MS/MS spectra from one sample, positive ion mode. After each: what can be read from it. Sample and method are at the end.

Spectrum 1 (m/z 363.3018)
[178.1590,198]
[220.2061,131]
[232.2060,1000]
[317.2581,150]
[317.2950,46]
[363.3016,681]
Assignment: Likely formula C22H38N2O2 ([M+H]+, ion C22H39N2O2+). Elutes at 3.7 min.
Assigned peaks: 363.3016: C22H39N2O2+ precursor; 317.2950: C21H37N2+ (loss of CH2O2); 317.2581: C20H33N2O+ (loss of C2H6O); 232.2060: C16H26N+ (loss of C6H13NO2); 220.2061: C15H26N+ (loss of C7H13NO2); 178.1590: C12H20N+ (loss of C10H19NO2)

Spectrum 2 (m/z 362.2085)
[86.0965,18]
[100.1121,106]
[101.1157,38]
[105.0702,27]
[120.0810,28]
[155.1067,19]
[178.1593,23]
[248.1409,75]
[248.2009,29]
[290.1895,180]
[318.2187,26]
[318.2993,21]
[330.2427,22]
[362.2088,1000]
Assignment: Losses from the precursor: CO2 to 318.2187. By mass alone: 120.0810 C8H10N+, 105.0702 C8H9+, 100.1121 C6H14N+, 86.0965 C5H12N+. Commonly read as 120.0810 (phenylalanine immonium), though other structures fit. Ranked ion formulas (unconfirmed): C17H33NO5P+ (score 0.16, explains 79%). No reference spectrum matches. Elutes at 4.1 min.

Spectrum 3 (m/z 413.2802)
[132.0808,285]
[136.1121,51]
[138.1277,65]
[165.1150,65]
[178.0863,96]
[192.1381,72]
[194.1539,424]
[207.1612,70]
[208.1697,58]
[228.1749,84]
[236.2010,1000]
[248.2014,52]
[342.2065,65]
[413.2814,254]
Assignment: Likely formula C25H36N2O3 ([M+H]+, ion C25H37N2O3+). Elutes at 4.0 min.
Assigned peaks: 413.2814: C25H37N2O3+ precursor; 342.2065: C21H28NO3+ (loss of C4H9N); 248.2014: C16H26NO+ (loss of C9H11NO2); 236.2010: C15H26NO+ (loss of C10H11NO2); 228.1749: C16H22N+ (loss of C9H15NO3); 208.1697: C13H22NO+; 194.1539: C12H20NO+; 192.1381: C12H18NO+; 178.0863: C10H12NO2+; 138.1277: C9H16N+; 136.1121: C9H14N+; 132.0808: C9H10N+

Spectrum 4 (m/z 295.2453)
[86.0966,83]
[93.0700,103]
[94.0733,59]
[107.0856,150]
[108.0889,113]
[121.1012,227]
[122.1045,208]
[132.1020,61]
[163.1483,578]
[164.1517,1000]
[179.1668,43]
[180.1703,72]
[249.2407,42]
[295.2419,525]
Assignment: Tentative composition C18H32NO2+. What was isolated is the M+1 isotope of that ion. Elutes at 3.7 min.

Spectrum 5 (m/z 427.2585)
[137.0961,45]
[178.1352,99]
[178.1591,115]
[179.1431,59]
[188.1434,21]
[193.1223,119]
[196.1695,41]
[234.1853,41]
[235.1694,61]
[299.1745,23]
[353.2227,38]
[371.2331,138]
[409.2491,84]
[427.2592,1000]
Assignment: Likely formula C25H34N2O4 ([M+H]+, ion C25H35N2O4+). Elutes at 3.8 min.
Assigned peaks: 427.2592: C25H35N2O4+ precursor; 409.2491: C25H33N2O3+ (loss of H2O); 371.2331: C22H31N2O3+ (loss of C3H4O); 353.2227: C22H29N2O2+ (loss of C3H6O2); 299.1745: C18H23N2O2+ (loss of C7H12O2); 235.1694: C15H23O2+ (loss of C10H12N2O2); 234.1853: C15H24NO+ (loss of C10H11NO3); 196.1695: C12H22NO+; 193.1223: C12H17O2+; 188.1434: C13H18N+; 179.1431: C12H19O+; 178.1591: C12H20N+; 178.1352: C12H18O+•; 137.0961: C9H13O+

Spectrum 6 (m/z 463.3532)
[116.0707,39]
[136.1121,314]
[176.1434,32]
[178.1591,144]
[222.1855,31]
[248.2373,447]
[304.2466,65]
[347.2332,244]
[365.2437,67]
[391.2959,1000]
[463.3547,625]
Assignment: Tentative composition C27H47N2O4+. Elutes at 3.8 min.
Assigned peaks: 463.3547: C27H47N2O4+ precursor; 391.2959: C23H39N2O3+ (loss of C4H8O); 365.2437: C20H33N2O4+ (loss of C7H14); 347.2332: C20H31N2O3+ (loss of C7H16O); 248.2373: C17H30N+; 178.1591: C12H20N+; 136.1121: C9H14N+

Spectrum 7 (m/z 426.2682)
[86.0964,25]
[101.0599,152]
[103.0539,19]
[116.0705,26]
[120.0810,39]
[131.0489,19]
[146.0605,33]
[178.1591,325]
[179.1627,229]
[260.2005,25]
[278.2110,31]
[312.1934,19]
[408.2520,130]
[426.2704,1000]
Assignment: By mass alone: 120.0810 C8H10N+, 116.0705 C5H10NO2+, 103.0539 C8H7+, 101.0599 C5H9O2+, 86.0964 C5H12N+. Formula: undetermined. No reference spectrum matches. Elutes at 3.9 min.

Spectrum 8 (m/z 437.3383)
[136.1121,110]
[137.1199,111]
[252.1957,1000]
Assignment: Ranked ion formulas (unconfirmed): C25H45N2O4+ (score 0.77, explains 100%). The first would be C25H44N2O4 as [M+H]+. Under C25H45N2O4+: assigned ions: 252.1957 C15H26NO2+, 136.1121 C9H14N+. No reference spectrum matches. Elutes at 3.8 min.

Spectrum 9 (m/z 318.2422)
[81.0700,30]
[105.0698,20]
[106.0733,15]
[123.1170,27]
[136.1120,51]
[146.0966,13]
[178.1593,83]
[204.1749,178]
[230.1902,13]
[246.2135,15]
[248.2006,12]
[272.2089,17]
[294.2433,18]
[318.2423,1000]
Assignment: Likely formula C20H31NO2 ([M+H]+, ion C20H32NO2+). Elutes at 4.1 min.
Assigned peaks: 318.2423: C20H32NO2+ precursor; 248.2006: C16H26NO+ (loss of C4H6O); 230.1902: C16H24N+ (loss of C4H8O2); 204.1749: C14H22N+ (loss of C6H10O2); 178.1593: C12H20N+ (loss of C8H12O2); 146.0966: C10H12N+ (loss of C10H20O2); 136.1120: C9H14N+ (loss of C11H18O2); 123.1170: C9H15+ (loss of C11H17NO2); 105.0698: C8H9+; 81.0700: C6H9+

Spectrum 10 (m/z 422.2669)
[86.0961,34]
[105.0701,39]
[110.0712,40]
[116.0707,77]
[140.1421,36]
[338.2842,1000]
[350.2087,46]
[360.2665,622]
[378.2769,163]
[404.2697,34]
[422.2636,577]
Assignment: Losses from the precursor: CO2 to 378.2769. By mass alone: 116.0707 C5H10NO2+. Formula: undetermined. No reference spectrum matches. Elutes at 3.9 min.

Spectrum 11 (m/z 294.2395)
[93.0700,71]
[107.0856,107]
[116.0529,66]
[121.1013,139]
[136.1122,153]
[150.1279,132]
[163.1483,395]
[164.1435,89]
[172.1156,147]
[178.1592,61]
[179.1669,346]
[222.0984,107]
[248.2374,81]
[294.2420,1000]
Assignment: By mass alone: 93.0700 C7H9+. Formula: undetermined. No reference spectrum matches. Elutes at 4.0 min.

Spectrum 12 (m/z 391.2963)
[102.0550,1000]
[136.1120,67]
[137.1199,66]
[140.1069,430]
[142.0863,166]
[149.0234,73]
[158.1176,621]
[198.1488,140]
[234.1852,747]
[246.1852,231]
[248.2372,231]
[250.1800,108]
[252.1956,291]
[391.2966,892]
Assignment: Likely formula C23H38N2O3 ([M+H]+, ion C23H39N2O3+). Elutes at 3.6 min.
Assigned peaks: 391.2966: C23H39N2O3+ precursor; 252.1956: C15H26NO2+ (loss of C8H13NO); 250.1800: C15H24NO2+ (loss of C8H15NO); 248.2372: C17H30N+ (loss of C6H9NO3); 246.1852: C16H24NO+ (loss of C7H15NO2); 234.1852: C15H24NO+ (loss of C8H15NO2); 198.1488: C11H20NO2+ (loss of C12H19NO); 158.1176: C8H16NO2+; 149.0234: C8H5O3+; 142.0863: C7H12NO2+; 140.1069: C8H14NO+; 136.1120: C9H14N+; 102.0550: C4H8NO2+

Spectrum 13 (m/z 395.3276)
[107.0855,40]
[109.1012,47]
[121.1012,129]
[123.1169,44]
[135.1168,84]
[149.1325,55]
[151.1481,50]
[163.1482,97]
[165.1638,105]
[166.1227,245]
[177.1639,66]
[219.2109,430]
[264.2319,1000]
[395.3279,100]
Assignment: Tentative composition C23H43N2O3+. Elutes at 3.6 min.
Assigned peaks: 395.3279: C23H43N2O3+ precursor; 264.2319: C17H30NO+ (loss of C6H13NO2); 219.2109: C16H27+ (loss of C7H16N2O3); 177.1639: C13H21+; 166.1227: C10H16NO+; 165.1638: C12H21+; 163.1482: C12H19+; 151.1481: C11H19+; 149.1325: C11H17+; 135.1168: C10H15+; 123.1169: C9H15+; 121.1012: C9H13+; 109.1012: C8H13+

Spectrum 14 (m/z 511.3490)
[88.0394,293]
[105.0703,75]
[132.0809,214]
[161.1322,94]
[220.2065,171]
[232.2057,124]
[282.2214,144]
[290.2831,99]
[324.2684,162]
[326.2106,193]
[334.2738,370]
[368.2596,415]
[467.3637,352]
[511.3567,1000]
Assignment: By mass alone: 161.1322 C12H17+, 132.0809 C9H10N+, 105.0703 C8H9+, 88.0394 C3H6NO2+. Formula: undetermined. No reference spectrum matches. Elutes at 3.6 min.

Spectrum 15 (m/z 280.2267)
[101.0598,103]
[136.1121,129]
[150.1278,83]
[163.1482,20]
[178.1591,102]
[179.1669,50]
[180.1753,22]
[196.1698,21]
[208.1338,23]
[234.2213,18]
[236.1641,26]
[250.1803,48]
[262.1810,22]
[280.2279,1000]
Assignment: Tentative composition C17H30NO2+. Elutes at 4.2 min.
Assigned peaks: 280.2279: C17H30NO2+ precursor; 250.1803: C15H24NO2+ (loss of C2H6); 236.1641: C14H22NO2+ (loss of C3H8); 234.2213: C16H28N+ (loss of CH2O2); 208.1338: C12H18NO2+ (loss of C5H12); 196.1698: C12H22NO+ (loss of C5H8O); 180.1753: C12H22N+ (loss of C5H8O2); 178.1591: C12H20N+ (loss of C5H10O2); 163.1482: C12H19+ (loss of C5H11NO2); 150.1278: C10H16N+ (loss of C7H14O2); 136.1121: C9H14N+ (loss of C8H16O2); 101.0598: C5H9O2+ (loss of C12H21N)

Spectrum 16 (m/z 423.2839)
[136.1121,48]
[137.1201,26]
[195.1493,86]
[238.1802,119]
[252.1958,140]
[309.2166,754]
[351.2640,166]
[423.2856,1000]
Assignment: By mass alone: 136.1121 C9H14N+. Ranked ion formulas (unconfirmed): C23H39N2O5+ (score 0.16, explains 97%). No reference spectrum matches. Elutes at 3.8 min.

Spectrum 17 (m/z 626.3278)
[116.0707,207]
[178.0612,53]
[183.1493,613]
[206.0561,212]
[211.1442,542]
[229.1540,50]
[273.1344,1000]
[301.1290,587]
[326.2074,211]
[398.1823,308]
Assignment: Likely formula C31H43N7O7 ([M+H]+, ion C31H44N7O7+). Elutes at 3.7 min.
Assigned peaks: 398.1823: C20H24N5O4+; 229.1540: C11H21N2O3+; 211.1442: C11H19N2O2+; 206.0561: C9H8N3O3+; 183.1493: C10H19N2O+; 178.0612: C8H8N3O2+; 116.0707: C5H10NO2+

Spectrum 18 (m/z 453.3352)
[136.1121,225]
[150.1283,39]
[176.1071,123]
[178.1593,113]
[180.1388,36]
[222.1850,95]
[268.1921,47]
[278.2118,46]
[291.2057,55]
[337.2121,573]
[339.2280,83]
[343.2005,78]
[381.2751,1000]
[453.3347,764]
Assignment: By mass alone: 136.1121 C9H14N+. Ranked ion formulas (unconfirmed): C25H45N2O5+ (score 0.10, explains 95%). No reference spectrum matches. Elutes at 3.6 min.

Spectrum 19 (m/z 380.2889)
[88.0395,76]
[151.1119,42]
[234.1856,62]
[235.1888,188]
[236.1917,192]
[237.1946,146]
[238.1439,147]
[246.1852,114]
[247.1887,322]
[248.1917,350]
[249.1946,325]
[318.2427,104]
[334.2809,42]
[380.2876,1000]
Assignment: By mass alone: 151.1119 C10H15O+, 88.0395 C3H6NO2+. Formula: undetermined. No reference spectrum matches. Elutes at 3.8 min.

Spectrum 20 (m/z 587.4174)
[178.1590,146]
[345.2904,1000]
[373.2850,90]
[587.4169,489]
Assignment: Ranked ion formulas (unconfirmed): C33H55N4O5+ (score 0.15, explains 100%). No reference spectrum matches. Elutes at 4.2 min.

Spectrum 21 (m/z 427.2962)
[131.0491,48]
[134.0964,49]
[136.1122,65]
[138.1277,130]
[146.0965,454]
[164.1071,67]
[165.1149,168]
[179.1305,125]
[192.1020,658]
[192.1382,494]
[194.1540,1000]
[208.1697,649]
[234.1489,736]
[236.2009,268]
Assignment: Tentative composition C26H39N2O3+. Elutes at 4.1 min.
Assigned peaks: 236.2009: C15H26NO+ (loss of C11H13NO2); 234.1489: C14H20NO2+ (loss of C12H19NO); 208.1697: C13H22NO+; 194.1540: C12H20NO+; 192.1382: C12H18NO+; 192.1020: C11H14NO2+; 179.1305: C11H17NO+•; 165.1149: C10H15NO+•; 164.1071: C10H14NO+; 146.0965: C10H12N+; 138.1277: C9H16N+; 136.1122: C9H14N+; 134.0964: C9H12N+; 131.0491: C9H7O+

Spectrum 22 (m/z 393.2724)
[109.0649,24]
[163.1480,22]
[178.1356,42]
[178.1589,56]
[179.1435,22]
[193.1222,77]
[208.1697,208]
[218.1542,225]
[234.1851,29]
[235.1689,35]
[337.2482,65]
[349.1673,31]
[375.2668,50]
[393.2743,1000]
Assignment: By mass alone: 163.1480 C12H19+. Formula: undetermined. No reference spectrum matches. Elutes at 3.7 min.

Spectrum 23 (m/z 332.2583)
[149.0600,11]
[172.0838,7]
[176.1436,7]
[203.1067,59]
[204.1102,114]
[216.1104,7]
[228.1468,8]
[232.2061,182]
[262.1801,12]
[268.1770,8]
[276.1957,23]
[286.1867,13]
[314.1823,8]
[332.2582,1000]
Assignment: Likely formula C21H33NO2 ([M+H]+, ion C21H34NO2+). Elutes at 4.0 min.
Assigned peaks: 332.2582: C21H34NO2+ precursor; 276.1957: C17H26NO2+ (loss of C4H8); 262.1801: C16H24NO2+ (loss of C5H10); 232.2061: C16H26N+ (loss of C5H8O2); 203.1067: C13H15O2+ (loss of C8H19N); 149.0600: C9H9O2+ (loss of C12H25N)

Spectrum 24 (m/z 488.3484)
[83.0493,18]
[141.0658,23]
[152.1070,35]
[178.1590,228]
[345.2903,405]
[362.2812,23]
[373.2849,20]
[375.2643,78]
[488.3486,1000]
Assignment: By mass alone: 141.0658 C6H9N2O2+. Ranked ion formulas (unconfirmed): C28H46N3O4+ (score 0.31, explains 100%). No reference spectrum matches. Elutes at 4.0 min.

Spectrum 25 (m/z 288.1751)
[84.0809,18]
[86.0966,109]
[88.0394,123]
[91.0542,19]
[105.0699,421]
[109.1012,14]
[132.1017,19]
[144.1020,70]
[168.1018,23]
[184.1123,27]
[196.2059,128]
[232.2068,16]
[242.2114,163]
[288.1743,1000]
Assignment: By mass alone: 105.0699 C8H9+, 88.0394 C3H6NO2+, 86.0966 C5H12N+. Commonly read as 86.0966 (leucine or isoleucine immonium), though other structures fit. Formula: undetermined. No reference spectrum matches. Elutes at 3.8 min.

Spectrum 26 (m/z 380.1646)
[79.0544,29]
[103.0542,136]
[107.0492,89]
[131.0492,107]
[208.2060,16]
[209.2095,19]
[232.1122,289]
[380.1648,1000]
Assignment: Likely formula C26H22NO2 ([M]+, ion C26H22NO2+). Elutes at 4.1 min.
Ranked candidates for C26H22NO2 [M]+: O=C(O)C(Cc1ccccc1)[n+]1cc(-c2ccccc2)cc(-c2ccccc2)c1 (in silico), p=0.07; O=C(O)C(Cc1ccccc1)[n+]1c(-c2ccccc2)cccc1-c1ccccc1 (in silico), p=0.05; other, p=0.88
Assigned peaks: 380.1648: C26H22NO2+ precursor; 232.1122: C17H14N+ (loss of C9H8O2); 131.0492: C9H7O+; 107.0492: C7H7O+; 103.0542: C8H7+; 79.0544: C6H7+

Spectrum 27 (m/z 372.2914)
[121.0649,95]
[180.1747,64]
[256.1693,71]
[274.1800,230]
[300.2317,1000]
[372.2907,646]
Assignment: Tentative composition C24H38NO2+. Elutes at 3.9 min.
Assigned peaks: 372.2907: C24H38NO2+ precursor; 300.2317: C20H30NO+ (loss of C4H8O); 274.1800: C17H24NO2+ (loss of C7H14); 256.1693: C17H22NO+ (loss of C7H16O); 180.1747: C12H22N+ (loss of C12H16O2); 121.0649: C8H9O+

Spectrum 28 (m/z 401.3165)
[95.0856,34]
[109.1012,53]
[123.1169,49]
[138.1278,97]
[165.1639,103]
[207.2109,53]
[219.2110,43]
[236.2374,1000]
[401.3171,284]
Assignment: Tentative composition C25H41N2O2+. Elutes at 3.8 min.
Assigned peaks: 401.3171: C25H41N2O2+ precursor; 236.2374: C16H30N+ (loss of C9H11NO2); 219.2110: C16H27+ (loss of C9H14N2O2); 207.2109: C15H27+ (loss of C10H14N2O2); 165.1639: C12H21+; 138.1278: C9H16N+; 123.1169: C9H15+; 109.1012: C8H13+

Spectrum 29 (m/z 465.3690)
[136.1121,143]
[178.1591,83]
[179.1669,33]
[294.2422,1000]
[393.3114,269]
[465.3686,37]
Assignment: Tentative composition C27H49N2O4+. This scan alone may not settle the call. Elutes at 4.1 min.
Ranked candidates for C27H48N2O4 [M+H]+: CN1C(C)(C)CC(C(=O)OCC2CCC(COC(=O)C3CC(C)(C)NC3(C)C)CC2)C1(C)C, p=0.10; other, p=0.90
Assigned peaks: 465.3686: C27H49N2O4+ precursor; 393.3114: C23H41N2O3+ (loss of C4H8O); 294.2422: C18H32NO2+ (loss of C9H17NO2); 178.1591: C12H20N+; 136.1121: C9H14N+

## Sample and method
Organism: Amycolatopsis
MS platform: Q-Exactive
Preparation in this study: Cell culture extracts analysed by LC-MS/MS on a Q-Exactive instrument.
Study design: Non-targeted MS/MS profiling of extracts from Amycolatopsis cell cultures, with blank runs included.
Sample: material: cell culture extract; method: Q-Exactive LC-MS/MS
Study: Amycolatopsis Extracts
Keywords: Amycolatopsis, LC-MS/MS, extracts
